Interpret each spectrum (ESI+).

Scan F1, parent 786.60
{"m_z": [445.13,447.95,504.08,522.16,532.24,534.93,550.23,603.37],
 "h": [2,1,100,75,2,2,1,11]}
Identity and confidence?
Best ion formula, uncertain: C44H85NO8P+. Retention 25.6 min.

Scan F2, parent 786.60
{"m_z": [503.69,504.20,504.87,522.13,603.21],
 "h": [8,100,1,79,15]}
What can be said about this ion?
Best ion formula, uncertain: C44H85NO8P+. Retention 25.6 min.

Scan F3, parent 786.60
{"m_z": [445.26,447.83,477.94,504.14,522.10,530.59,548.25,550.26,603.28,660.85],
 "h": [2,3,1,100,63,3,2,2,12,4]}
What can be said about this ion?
Best ion formula, uncertain: C44H85NO8P+. A better scan would help confirm this. Retention 25.6 min.

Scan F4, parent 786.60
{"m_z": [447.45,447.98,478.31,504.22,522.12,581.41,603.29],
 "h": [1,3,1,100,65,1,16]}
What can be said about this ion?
Best ion formula, uncertain: C44H85NO8P+. Retention 25.5 min.

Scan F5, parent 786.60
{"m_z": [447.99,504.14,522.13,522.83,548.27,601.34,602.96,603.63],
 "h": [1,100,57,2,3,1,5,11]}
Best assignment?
Best ion formula, uncertain: C44H85NO8P+. Retention 25.5 min.

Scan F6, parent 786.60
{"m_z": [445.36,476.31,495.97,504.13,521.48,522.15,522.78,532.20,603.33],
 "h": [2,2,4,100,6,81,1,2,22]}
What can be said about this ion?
Best ion formula, uncertain: C44H85NO8P+. Retention 25.6 min.

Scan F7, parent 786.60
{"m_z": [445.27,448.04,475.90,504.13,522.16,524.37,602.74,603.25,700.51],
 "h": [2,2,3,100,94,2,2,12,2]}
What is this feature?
Best ion formula, uncertain: C44H85NO8P+. Retention 25.6 min.

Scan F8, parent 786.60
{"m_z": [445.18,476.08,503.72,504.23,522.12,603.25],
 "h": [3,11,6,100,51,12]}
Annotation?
Best ion formula, uncertain: C44H85NO8P+. A better scan would help confirm this. Retention 25.5 min.

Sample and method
Sample origin: Homo sapiens
Preparation in this study: Lipid extraction from cultured fibroblasts; lipidomics by LC-MS.
This injection: treatment: mock infection; material: fibroblast cells
Dataset: MetaboLights MTBLS652 - GNPS Infection-Induced Peroxisome Biogenesis Is a Metabolic Strategy for Herpesvirus Replication
